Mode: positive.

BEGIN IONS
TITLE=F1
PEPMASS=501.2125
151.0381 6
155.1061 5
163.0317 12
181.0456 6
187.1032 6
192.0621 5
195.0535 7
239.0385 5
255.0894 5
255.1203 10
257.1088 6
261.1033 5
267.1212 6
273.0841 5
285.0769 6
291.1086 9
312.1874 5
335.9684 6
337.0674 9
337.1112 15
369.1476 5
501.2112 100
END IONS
Tentative composition C25H34NaO9+. Another ion of the same compound would help confirm this. tR 191 s.

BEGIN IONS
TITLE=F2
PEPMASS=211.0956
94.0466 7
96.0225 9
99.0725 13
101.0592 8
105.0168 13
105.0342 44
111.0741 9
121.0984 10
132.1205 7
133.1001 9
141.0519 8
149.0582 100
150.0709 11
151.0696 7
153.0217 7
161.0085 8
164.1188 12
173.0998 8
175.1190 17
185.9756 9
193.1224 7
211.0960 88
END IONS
Tentative composition C11H15O4+. tR 191 s.
Peak assignments: m/z 101.0592 C5H9O2+; m/z 105.0168 C3H5O4+; m/z 105.0342 C7H5O+; m/z 133.1001 C10H13+ (CH2O4 lost); m/z 149.0582 C9H9O2+ (C2H6O2 lost); m/z 211.0960 precursor
Ranked candidates for C11H14O4 [M+H]+: 2-(2-Hydroxyethoxy)ethyl benzoate, O=C(OCCOCCO)c1ccccc1: 29%; something else: 71%

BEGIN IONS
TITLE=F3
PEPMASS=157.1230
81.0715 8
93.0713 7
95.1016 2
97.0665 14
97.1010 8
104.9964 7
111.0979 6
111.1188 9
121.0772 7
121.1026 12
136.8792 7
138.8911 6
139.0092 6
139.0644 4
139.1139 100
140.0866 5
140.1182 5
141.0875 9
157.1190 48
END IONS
Ion formula C9H17O2+; adduct and structure open. This scan alone may not settle the call. tR 191 s.

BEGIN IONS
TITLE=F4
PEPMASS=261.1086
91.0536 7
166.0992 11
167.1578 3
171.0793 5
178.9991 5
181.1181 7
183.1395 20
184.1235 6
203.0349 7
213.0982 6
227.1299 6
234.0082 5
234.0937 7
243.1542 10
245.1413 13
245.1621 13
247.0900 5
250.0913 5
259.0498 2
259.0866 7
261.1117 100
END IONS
Tentative composition C13H18NaO4+. Another ion of the same compound would help confirm this. tR 193 s.

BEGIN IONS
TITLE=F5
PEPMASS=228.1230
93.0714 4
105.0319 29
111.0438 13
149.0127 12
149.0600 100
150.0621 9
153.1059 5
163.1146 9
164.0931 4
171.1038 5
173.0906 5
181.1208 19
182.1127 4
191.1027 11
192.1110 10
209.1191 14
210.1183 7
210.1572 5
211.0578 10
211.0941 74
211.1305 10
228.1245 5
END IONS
Ion formula C11H18NO4+; adduct and structure open. This scan alone may not settle the call. tR 199 s.

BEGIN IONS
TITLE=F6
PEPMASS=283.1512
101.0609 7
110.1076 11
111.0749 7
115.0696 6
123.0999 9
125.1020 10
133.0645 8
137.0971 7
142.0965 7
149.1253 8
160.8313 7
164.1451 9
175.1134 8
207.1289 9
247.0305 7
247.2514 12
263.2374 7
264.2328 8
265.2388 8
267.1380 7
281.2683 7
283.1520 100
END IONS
Tentative composition C15H23O5+. This scan alone may not settle the call. tR 194 s.

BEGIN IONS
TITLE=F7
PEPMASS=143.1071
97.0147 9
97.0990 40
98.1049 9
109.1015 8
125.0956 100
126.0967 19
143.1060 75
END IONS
Likely formula C8H14O2 ([M+H]+, ion C8H15O2+). This scan alone may not settle the call. tR 201 s.
Peak assignments: m/z 125.0956 C8H13O+ (H2O lost); m/z 143.1060 precursor
Ranked candidates for C8H14O2 [M+H]+: gamma-Octanolactone, CCCCC1CCC(=O)O1: 19%; CCCC1CCCC(=O)O1: 13%; something else: 68%

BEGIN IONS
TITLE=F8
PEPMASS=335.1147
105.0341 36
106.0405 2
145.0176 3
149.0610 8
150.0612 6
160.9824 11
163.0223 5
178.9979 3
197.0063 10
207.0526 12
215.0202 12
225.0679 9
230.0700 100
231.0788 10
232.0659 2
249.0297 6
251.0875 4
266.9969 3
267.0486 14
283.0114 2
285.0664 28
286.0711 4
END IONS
Reads as metal adduct ion. tR 198 s.

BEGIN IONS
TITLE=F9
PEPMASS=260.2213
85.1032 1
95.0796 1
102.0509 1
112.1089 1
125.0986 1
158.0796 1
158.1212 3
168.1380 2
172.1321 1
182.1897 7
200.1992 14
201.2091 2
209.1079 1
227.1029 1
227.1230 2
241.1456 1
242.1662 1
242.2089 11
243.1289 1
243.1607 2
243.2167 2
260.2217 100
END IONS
Likely formula C14H29NO3 ([M+H]+, ion C14H30NO3+). tR 200 s.
Peak assignments: m/z 172.1321 C9H18NO2+ (C5H12O lost); m/z 182.1897 C12H24N+ (C2H6O3 lost); m/z 200.1992 C12H26NO+ (C2H4O2 lost); m/z 242.2089 C14H28NO2+ (H2O lost); m/z 260.2217 precursor

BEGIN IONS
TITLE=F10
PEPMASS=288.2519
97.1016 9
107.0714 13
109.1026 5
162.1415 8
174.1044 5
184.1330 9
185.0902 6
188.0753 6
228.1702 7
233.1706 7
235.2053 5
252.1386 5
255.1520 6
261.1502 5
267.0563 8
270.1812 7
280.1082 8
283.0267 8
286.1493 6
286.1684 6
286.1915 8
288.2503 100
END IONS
Tentative composition C16H34NO3+. tR 195 s.

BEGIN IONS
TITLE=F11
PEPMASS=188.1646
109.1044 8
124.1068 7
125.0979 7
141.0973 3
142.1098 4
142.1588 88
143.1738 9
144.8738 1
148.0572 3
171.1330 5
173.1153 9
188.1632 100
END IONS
Likely formula C10H21NO2 ([M+H]+, ion C10H22NO2+). Likely class: Carboxylic acids and derivatives. tR 199 s.
Peak assignments: m/z 125.0979 C8H13O+ (C2H9NO lost); m/z 142.1588 C9H20N+ (CH2O2 lost); m/z 188.1632 precursor

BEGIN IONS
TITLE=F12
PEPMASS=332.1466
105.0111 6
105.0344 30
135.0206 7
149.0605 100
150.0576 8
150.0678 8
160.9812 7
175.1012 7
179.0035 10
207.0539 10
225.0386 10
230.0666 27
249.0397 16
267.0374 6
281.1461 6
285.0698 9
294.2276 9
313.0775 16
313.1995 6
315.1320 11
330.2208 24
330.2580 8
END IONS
Ion formula C18H22NO5+; adduct and structure open. This scan alone may not settle the call. tR 195 s.
Peak assignments: m/z 105.0344 C7H5O+; m/z 149.0605 C9H9O2+
Ranked candidates for C18H18O5 [M+NH4]+: Diethylene glycol dibenzoate, O=C(OCCOCCOC(=O)c1ccccc1)c1ccccc1: 30%; something else: 70%

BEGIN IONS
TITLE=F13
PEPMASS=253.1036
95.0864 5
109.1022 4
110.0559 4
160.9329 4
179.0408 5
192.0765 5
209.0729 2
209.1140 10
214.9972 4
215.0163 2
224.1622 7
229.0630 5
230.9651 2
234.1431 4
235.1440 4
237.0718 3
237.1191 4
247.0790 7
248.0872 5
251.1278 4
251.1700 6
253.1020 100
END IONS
Tentative composition C11H18NaO5+. Another ion of the same compound would help confirm this. tR 200 s.

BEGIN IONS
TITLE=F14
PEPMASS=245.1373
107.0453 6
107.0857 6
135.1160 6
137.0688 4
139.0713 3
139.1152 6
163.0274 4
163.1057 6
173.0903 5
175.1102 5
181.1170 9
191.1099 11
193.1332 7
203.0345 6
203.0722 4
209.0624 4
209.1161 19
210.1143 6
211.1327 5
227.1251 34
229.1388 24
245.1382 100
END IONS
Ion formula C12H21O5+; adduct and structure open. This scan alone may not settle the call. tR 191 s.

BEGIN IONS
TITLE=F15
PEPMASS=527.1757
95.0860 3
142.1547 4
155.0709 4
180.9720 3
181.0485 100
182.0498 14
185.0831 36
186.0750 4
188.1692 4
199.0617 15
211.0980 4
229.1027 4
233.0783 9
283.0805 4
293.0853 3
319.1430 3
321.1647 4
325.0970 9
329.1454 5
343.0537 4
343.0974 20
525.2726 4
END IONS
Likely formula C24H30O13 ([M+H]+, ion C24H31O13+). tR 198 s.
Peak assignments: m/z 155.0709 C8H11O3+; m/z 181.0485 C9H9O4+; m/z 199.0617 C9H11O5+; m/z 211.0980 C11H15O4+; m/z 229.1027 C18H13+; m/z 329.1454 C12H25O10+; m/z 343.0537 C10H15O13+
Ranked candidates for C24H30O13 [M+H]+: COc1cc(C(=O)OCC2OC(Oc3cc(OC)c(OC)c(OC)c3)C(O)C(O)C2O)cc(OC)c1O: 29%; something else: 71%

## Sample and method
Source: Homo sapiens
Mass spectrometer: maXis
Study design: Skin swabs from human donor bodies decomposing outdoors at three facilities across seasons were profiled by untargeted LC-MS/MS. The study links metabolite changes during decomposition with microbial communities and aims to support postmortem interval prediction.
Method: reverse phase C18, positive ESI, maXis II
Extract: 80% methanol
Material: skin swab
Treatment: decomposition of donor body outdoors
Clinical group: deceased
Data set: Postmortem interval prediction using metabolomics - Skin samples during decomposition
